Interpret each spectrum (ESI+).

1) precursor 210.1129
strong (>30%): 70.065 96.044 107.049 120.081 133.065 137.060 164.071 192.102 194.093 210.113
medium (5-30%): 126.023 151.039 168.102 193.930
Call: Ion C11H16NO3+, likely [M+H]+ of C11H15NO3; structure open. Retention time: 57 s.
Peak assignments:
  210.113 = C11H16NO3+ precursor
  192.102 = C11H14NO2+ (loss of H2O)
  168.102 = C9H14NO2+ (loss of C2H2O)
  164.071 = C9H10NO2+ (loss of C2H6O)
  151.039 = C8H7O3+ (loss of C3H9N)
  137.060 = C8H9O2+ (loss of C3H7NO)
  133.065 = C9H9O+ (loss of C2H7NO2)
  120.081 = C8H10N+ (loss of C3H6O3)
  107.049 = C7H7O+
  96.044 = C5H6NO+
  70.065 = C4H8N+

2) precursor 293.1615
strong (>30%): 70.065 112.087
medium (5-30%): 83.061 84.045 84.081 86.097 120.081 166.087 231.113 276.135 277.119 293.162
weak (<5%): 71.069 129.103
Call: Tentative composition C14H21N4O3+. Retention time: 58 s.
Peak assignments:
  293.162 = C14H21N4O3+ precursor
  276.135 = C14H18N3O3+ (loss of NH3)
  231.113 = C13H15N2O2+ (loss of CH6N2O)
  166.087 = C9H12NO2+
  120.081 = C8H10N+
  112.087 = C5H10N3+
  86.097 = C5H12N+
  84.081 = C5H10N+
  84.045 = C4H6NO+
  83.061 = C4H7N2+
  70.065 = C4H8N+

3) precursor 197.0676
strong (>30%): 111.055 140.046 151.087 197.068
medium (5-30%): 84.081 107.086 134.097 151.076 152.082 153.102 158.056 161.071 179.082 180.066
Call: Composition C7H9N4O3+; not identified further. A better scan would help confirm this. Retention time: 58 s.

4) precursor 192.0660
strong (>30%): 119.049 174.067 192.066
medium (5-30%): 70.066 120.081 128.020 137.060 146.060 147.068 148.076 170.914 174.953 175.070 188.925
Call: Tentative composition C10H10NO3+. May be an in-source fragment. Retention time: 60 s.

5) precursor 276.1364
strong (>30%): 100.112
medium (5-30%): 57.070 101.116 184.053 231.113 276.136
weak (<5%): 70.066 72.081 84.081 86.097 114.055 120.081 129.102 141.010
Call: Low-mass fragments fit 100.112 C6H14N+, 57.070 C4H9+. Ranked ion formulas (unconfirmed): C12H23NO4P+, score 0.22. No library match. Retention time: 60 s.

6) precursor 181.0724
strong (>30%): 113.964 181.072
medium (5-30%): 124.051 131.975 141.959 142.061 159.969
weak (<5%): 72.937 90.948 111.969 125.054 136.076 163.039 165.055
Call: Composition C7H9N4O2+; not identified further. Retention time: 60 s.

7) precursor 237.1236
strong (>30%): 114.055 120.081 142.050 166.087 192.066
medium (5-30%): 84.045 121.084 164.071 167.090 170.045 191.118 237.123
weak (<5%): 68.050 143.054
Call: [M+H]+ of C12H16N2O3; a weak lead is Ala-phe, CC(N)C(=O)NC(Cc1ccccc1)C(=O)O or something close to it. Class: Carboxylic acids and derivatives. Retention time: 61 s.
Possible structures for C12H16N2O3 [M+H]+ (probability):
  Ala-phe, CC(N)C(=O)NC(Cc1ccccc1)C(=O)O 10%
  other 90%
Peak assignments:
  237.123 = C12H17N2O3+ precursor
  192.066 = C10H10NO3+ (loss of C2H7N)
  191.118 = C11H15N2O+ (loss of CH2O2)
  166.087 = C9H12NO2+ (loss of C3H5NO)
  164.071 = C9H10NO2+ (loss of C3H7NO)
  142.050 = C6H8NO3+ (loss of C6H9N)
  120.081 = C8H10N+
  114.055 = C5H8NO2+
  84.045 = C4H6NO+

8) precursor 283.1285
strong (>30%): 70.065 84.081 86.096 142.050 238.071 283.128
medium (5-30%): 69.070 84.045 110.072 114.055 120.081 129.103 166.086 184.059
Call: Ion C13H19N2O5+, likely [M+NH4]+ of C13H15NO5; structure open. A better scan would help confirm this. Retention time: 61 s.
Peak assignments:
  283.128 = C13H19N2O5+ precursor
  238.071 = C11H12NO5+ (loss of C2H7N)
  166.086 = C9H12NO2+
  142.050 = C6H8NO3+
  129.103 = C6H13N2O+
  120.081 = C8H10N+
  114.055 = C5H8NO2+
  86.096 = C5H12N+
  84.081 = C5H10N+
  84.045 = C4H6NO+
  70.065 = C4H8N+
  69.070 = C5H9+

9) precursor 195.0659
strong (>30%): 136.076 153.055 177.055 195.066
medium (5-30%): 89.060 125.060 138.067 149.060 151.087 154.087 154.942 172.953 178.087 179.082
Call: Neutral losses: H2O to 177.055, C2H2O to 153.055, CH2O2 to 149.060. Low-mass fragments fit 153.055 C8H9O3+, 138.067 C6H8N3O+, 125.060 C7H9O2+, 89.060 C4H9O2+. No confident formula. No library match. Retention time: 62 s.

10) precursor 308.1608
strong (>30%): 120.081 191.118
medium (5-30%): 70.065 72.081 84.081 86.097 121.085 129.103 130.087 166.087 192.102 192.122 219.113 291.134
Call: [M+H]+ of C15H21N3O4; a weak lead is H-Ala-Phe-Ala-OH, CC(N)C(=O)NC(Cc1ccccc1)C(=O)NC(C)C(=O)O or something close to it. Retention time: 63 s.
Possible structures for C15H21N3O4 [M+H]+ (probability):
  H-Ala-Phe-Ala-OH, CC(N)C(=O)NC(Cc1ccccc1)C(=O)NC(C)C(=O)O 11%
  other 89%
Peak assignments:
  291.134 = C15H19N2O4+ (loss of NH3)
  219.113 = C12H15N2O2+ (loss of C3H7NO2)
  192.102 = C11H14NO2+
  191.118 = C11H15N2O+
  166.087 = C9H12NO2+
  130.087 = C6H12NO2+
  129.103 = C6H13N2O+
  120.081 = C8H10N+
  86.097 = C5H12N+
  84.081 = C5H10N+
  72.081 = C4H10N+
  70.065 = C4H8N+

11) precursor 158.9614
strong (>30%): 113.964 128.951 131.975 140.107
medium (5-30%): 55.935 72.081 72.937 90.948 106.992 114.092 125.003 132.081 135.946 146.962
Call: Likely inorganic or metal-containing ion. Retention time: 63 s.

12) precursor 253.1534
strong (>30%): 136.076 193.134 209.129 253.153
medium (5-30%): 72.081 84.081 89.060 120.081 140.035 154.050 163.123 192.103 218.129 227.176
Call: Ion C11H22N2NaO3+, likely [M+Na]+ of C11H22N2O3; structure open. Class: Carboxylic acids and derivatives. A better scan would help confirm this. Retention time: 64 s.
Peak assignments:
  253.153 = C11H22N2NaO3+ precursor
  193.134 = C11H17N2O+ (loss of H5NaO2)
  163.123 = C10H15N2+ (loss of CH7NaO3)
  136.076 = C8H10NO+
  120.081 = C8H10N+
  84.081 = C5H10N+
  72.081 = C4H10N+

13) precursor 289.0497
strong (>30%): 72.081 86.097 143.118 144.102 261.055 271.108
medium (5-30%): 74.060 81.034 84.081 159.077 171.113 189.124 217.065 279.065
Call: Neutral losses: CO to 261.055. Low-mass fragments fit 159.077 C6H11N2O3+, 86.097 C5H12N+, 84.081 C5H10N+, 81.034 C5H5O+, 74.060 C3H8NO+, 72.081 C4H10N+. No confident formula. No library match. Retention time: 64 s.

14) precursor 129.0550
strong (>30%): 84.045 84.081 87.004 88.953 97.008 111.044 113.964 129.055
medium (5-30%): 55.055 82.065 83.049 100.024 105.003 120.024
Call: Neutral losses: H2O to 111.044, CH2O2 to 83.049, C2H2O3 to 55.055. Low-mass fragments fit 111.044 C6H7O2+, 84.045 C4H6NO+, 83.049 C5H7O+, 55.055 C4H7+. No confident formula. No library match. Retention time: 65 s.

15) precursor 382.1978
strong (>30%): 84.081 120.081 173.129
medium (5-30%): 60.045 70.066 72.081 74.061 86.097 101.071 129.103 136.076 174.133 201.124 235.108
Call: [M+H]+ of C18H27N3O6; a weak lead is Thr-Val-Tyr, CC(C)C(NC(=O)C(N)C(C)O)C(=O)NC(Cc1ccc(O)cc1)C(=O)O or something close to it. Retention time: 65 s.
Possible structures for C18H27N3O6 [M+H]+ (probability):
  Thr-Val-Tyr, CC(C)C(NC(=O)C(N)C(C)O)C(=O)NC(Cc1ccc(O)cc1)C(=O)O 20%
  Val-Thr-Tyr, CC(C)C(N)C(=O)NC(C(=O)NC(Cc1ccc(O)cc1)C(=O)O)C(C)O 5%
  Ser-Ile-Tyr, CCC(C)C(NC(=O)C(N)CO)C(=O)NC(Cc1ccc(O)cc1)C(=O)O 5%
  other 70%
Peak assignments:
  235.108 = C12H15N2O3+
  201.124 = C9H17N2O3+
  173.129 = C8H17N2O2+
  136.076 = C8H10NO+
  129.103 = C6H13N2O+
  120.081 = C8H10N+
  101.071 = C4H9N2O+
  86.097 = C5H12N+
  84.081 = C5H10N+
  74.061 = C3H8NO+
  72.081 = C4H10N+
  70.066 = C4H8N+
  60.045 = C2H6NO+

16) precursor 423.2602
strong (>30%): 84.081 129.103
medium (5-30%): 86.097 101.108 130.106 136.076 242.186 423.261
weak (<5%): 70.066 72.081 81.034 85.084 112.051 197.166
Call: [M+H]+ of C21H34N4O5; a weak lead is Lys-Leu-Tyr, CC(C)CC(NC(=O)C(N)CCCCN)C(=O)NC(Cc1ccc(O)cc1)C(=O)O or something close to it. Class: Polypeptides. Retention time: 65 s.
Possible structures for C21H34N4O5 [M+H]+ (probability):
  Lys-Leu-Tyr, CC(C)CC(NC(=O)C(N)CCCCN)C(=O)NC(Cc1ccc(O)cc1)C(=O)O 24%
  Lys-Ile-Tyr, CCC(C)C(NC(=O)C(N)CCCCN)C(=O)NC(Cc1ccc(O)cc1)C(=O)O 13%
  Leu-Lys-Tyr, CC(C)CC(N)C(=O)NC(CCCCN)C(=O)NC(Cc1ccc(O)cc1)C(=O)O 11%
  other 52%
Peak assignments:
  423.261 = C21H35N4O5+ precursor
  242.186 = C12H24N3O2+
  197.166 = C11H21N2O+
  136.076 = C8H10NO+
  129.103 = C6H13N2O+
  112.051 = C4H6N3O+
  101.108 = C5H13N2+
  86.097 = C5H12N+
  84.081 = C5H10N+
  72.081 = C4H10N+

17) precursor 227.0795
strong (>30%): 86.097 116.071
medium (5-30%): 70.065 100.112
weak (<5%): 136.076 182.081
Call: Tentatively Tryptophan, NC(Cc1c[nH]c2ccccc12)C(=O)O (C11H12N2O2, [M+Na]+). Retention time: 66 s.
Possible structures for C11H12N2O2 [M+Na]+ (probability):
  Tryptophan, NC(Cc1c[nH]c2ccccc12)C(=O)O 57%
  other 43%
Peak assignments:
  116.071 = C5H10NO2+
  70.065 = C4H8N+

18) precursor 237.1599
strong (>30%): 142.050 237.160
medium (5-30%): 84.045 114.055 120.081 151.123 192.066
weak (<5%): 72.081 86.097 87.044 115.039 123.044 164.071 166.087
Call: Tentative composition C13H21N2O2+. A better scan would help confirm this. Retention time: 67 s.
Peak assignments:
  237.160 = C13H21N2O2+ precursor
  166.087 = C9H12NO2+ (loss of C4H9N)
  164.071 = C9H10NO2+ (loss of C4H11N)
  151.123 = C9H15N2+ (loss of C4H6O2)
  123.044 = C7H7O2+
  120.081 = C8H10N+
  114.055 = C5H8NO2+
  87.044 = C4H7O2+
  86.097 = C5H12N+
  84.045 = C4H6NO+
  72.081 = C4H10N+

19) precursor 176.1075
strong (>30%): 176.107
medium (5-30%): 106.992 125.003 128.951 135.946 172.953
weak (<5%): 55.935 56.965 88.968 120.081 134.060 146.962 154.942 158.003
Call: Tentative composition C11H14NO+. A better scan would help confirm this. Retention time: 68 s.

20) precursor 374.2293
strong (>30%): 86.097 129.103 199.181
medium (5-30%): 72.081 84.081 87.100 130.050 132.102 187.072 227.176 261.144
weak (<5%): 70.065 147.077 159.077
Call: [M+H]+ of C17H31N3O6; a weak lead is Ile-Ile-Glu, CCC(C)C(N)C(=O)NC(C(=O)NC(CCC(=O)O)C(=O)O)C(C)CC or something close to it. Retention time: 68 s.
Possible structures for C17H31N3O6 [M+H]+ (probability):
  Ile-Ile-Glu, CCC(C)C(N)C(=O)NC(C(=O)NC(CCC(=O)O)C(=O)O)C(C)CC 16%
  Leu-Leu-Glu, CC(C)CC(N)C(=O)NC(CC(C)C)C(=O)NC(CCC(=O)O)C(=O)O 10%
  Ile-Leu-Glu, CCC(C)C(N)C(=O)NC(CC(C)C)C(=O)NC(CCC(=O)O)C(=O)O 7%
  Leu-Ile-Glu, CCC(C)C(NC(=O)C(N)CC(C)C)C(=O)NC(CCC(=O)O)C(=O)O 5%
  other 62%
Peak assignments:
  261.144 = C11H21N2O5+
  227.176 = C12H23N2O2+
  199.181 = C11H23N2O+
  187.072 = C7H11N2O4+
  159.077 = C6H11N2O3+
  147.077 = C5H11N2O3+
  132.102 = C6H14NO2+
  130.050 = C5H8NO3+
  129.103 = C6H13N2O+
  86.097 = C5H12N+
  84.081 = C5H10N+
  72.081 = C4H10N+
  70.065 = C4H8N+

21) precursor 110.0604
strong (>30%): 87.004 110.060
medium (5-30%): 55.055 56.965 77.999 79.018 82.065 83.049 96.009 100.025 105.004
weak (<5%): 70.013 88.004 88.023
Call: Composition C6H8NO+; not identified further. A better scan would help confirm this. Retention time: 68 s.

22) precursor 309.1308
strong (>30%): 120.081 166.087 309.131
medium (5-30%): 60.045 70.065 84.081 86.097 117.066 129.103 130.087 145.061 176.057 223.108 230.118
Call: Low-mass fragments fit 166.087 C9H12NO2+, 145.061 C5H9N2O3+, 130.087 C6H12NO2+, 129.103 C6H13N2O+, 120.081 C8H10N+, 117.066 C4H9N2O2+, 86.097 C5H12N+, 84.081 C5H10N+, 70.065 C4H8N+, 60.045 C2H6NO+. Ranked ion formulas (unconfirmed): C12H17N6O4+, score 0.48. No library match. Retention time: 69 s.

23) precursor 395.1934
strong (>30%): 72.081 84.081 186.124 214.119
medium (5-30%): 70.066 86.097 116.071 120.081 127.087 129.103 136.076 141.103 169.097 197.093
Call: [M+H]+ of C18H26N4O6; a weak lead is Asn-Val-Tyr, CC(C)C(NC(=O)C(N)CC(N)=O)C(=O)NC(Cc1ccc(O)cc1)C(=O)O or something close to it. Retention time: 69 s.
Possible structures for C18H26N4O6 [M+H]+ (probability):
  Asn-Val-Tyr, CC(C)C(NC(=O)C(N)CC(N)=O)C(=O)NC(Cc1ccc(O)cc1)C(=O)O 52%
  Val-Asn-Tyr, CC(C)C(N)C(=O)NC(CC(N)=O)C(=O)NC(Cc1ccc(O)cc1)C(=O)O 4%
  other 44%
Peak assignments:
  214.119 = C9H16N3O3+
  197.093 = C9H13N2O3+
  186.124 = C8H16N3O2+
  169.097 = C8H13N2O2+
  141.103 = C7H13N2O+
  136.076 = C8H10NO+
  129.103 = C6H13N2O+
  127.087 = C6H11N2O+
  120.081 = C8H10N+
  116.071 = C5H10NO2+
  86.097 = C5H12N+
  84.081 = C5H10N+
  72.081 = C4H10N+
  70.066 = C4H8N+

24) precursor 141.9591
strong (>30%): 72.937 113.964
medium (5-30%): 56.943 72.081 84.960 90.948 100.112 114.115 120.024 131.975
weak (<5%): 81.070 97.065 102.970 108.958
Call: Likely inorganic or metal-containing ion. Retention time: 69 s.

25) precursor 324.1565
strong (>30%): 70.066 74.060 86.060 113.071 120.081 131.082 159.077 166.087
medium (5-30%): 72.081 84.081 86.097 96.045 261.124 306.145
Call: [M+H]+ of C15H21N3O5; a weak lead is Gly-Thr-Phe, CC(O)C(NC(=O)CN)C(=O)NC(Cc1ccccc1)C(=O)O or something close to it. Class: Carboxylic acids and derivatives. Retention time: 69 s.
Possible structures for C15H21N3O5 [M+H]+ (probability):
  Gly-Thr-Phe, CC(O)C(NC(=O)CN)C(=O)NC(Cc1ccccc1)C(=O)O 62%
  Thr-Gly-Phe, CC(O)C(N)C(=O)NCC(=O)NC(Cc1ccccc1)C(=O)O 5%
  other 33%
Peak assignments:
  306.145 = C15H20N3O4+ (loss of H2O)
  261.124 = C14H17N2O3+ (loss of CH5NO2)
  166.087 = C9H12NO2+
  159.077 = C6H11N2O3+
  131.082 = C5H11N2O2+
  120.081 = C8H10N+
  113.071 = C5H9N2O+
  96.045 = C5H6NO+
  86.097 = C5H12N+
  86.060 = C4H8NO+
  84.081 = C5H10N+
  74.060 = C3H8NO+
  72.081 = C4H10N+
  70.066 = C4H8N+

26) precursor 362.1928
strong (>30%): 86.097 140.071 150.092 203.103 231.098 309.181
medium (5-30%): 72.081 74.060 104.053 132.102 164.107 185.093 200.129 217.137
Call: Ion C15H28N3O7+, likely [M+H]+ of C15H27N3O7; structure open. Retention time: 70 s.
Possible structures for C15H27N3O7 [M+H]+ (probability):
  Thr-Glu-Leu, CC(C)CC(NC(=O)C(CCC(=O)O)NC(=O)C(N)C(C)O)C(=O)O 6%
  Thr-Glu-Ile, CCC(C)C(NC(=O)C(CCC(=O)O)NC(=O)C(N)C(C)O)C(=O)O 5%
  other 89%
Peak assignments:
  231.098 = C9H15N2O5+
  203.103 = C8H15N2O4+
  200.129 = C10H18NO3+
  185.093 = C8H13N2O3+
  164.107 = C10H14NO+
  150.092 = C9H12NO+
  140.071 = C7H10NO2+
  132.102 = C6H14NO2+
  86.097 = C5H12N+
  74.060 = C3H8NO+
  72.081 = C4H10N+

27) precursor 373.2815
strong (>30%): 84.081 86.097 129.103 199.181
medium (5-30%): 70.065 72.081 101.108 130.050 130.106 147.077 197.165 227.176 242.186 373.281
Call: Ion C18H37N4O4+, likely [M+H]+ of C18H36N4O4; structure open. Class: Polypeptides. Retention time: 70 s.
Possible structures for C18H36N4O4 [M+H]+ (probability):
  Lys-Leu-Leu, CC(C)CC(NC(=O)C(CC(C)C)NC(=O)C(N)CCCCN)C(=O)O 8%
  Lys-Leu-Ile, CCC(C)C(NC(=O)C(CC(C)C)NC(=O)C(N)CCCCN)C(=O)O 4%
  Lys-Ile-Leu, CCC(C)C(NC(=O)C(N)CCCCN)C(=O)NC(CC(C)C)C(=O)O 4%
  Lys-Ile-Ile, CCC(C)C(NC(=O)C(NC(=O)C(N)CCCCN)C(C)CC)C(=O)O 4%
  other 80%
Peak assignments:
  373.281 = C18H37N4O4+ precursor
  242.186 = C12H24N3O2+
  227.176 = C12H23N2O2+
  199.181 = C11H23N2O+
  197.165 = C11H21N2O+
  147.077 = C5H11N2O3+
  130.050 = C5H8NO3+
  129.103 = C6H13N2O+
  101.108 = C5H13N2+
  86.097 = C5H12N+
  84.081 = C5H10N+
  72.081 = C4H10N+
  70.065 = C4H8N+

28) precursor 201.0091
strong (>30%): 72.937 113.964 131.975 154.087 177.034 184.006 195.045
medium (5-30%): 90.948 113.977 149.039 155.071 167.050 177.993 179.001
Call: Likely iron adduct ion: FeC7H10N2Na+. Retention time: 71 s.

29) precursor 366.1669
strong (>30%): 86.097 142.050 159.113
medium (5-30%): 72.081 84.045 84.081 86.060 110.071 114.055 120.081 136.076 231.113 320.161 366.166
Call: Ion C17H24N3O6+, likely [M+H]+ of C17H23N3O6; structure open. Retention time: 72 s.
Peak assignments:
  366.166 = C17H24N3O6+ precursor
  320.161 = C16H22N3O4+ (loss of CH2O2)
  231.113 = C13H15N2O2+
  159.113 = C7H15N2O2+
  142.050 = C6H8NO3+
  136.076 = C8H10NO+
  120.081 = C8H10N+
  114.055 = C5H8NO2+
  110.071 = C5H8N3+
  86.097 = C5H12N+
  86.060 = C4H8NO+
  84.081 = C5H10N+
  84.045 = C4H6NO+
  72.081 = C4H10N+

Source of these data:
Organism: Homo sapiens
Instrument: Q Exactive
Preparation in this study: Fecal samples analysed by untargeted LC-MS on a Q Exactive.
Material: feces
Clinical group: inflammatory bowel disease
Project: IBD Stool Samples Metabolomics
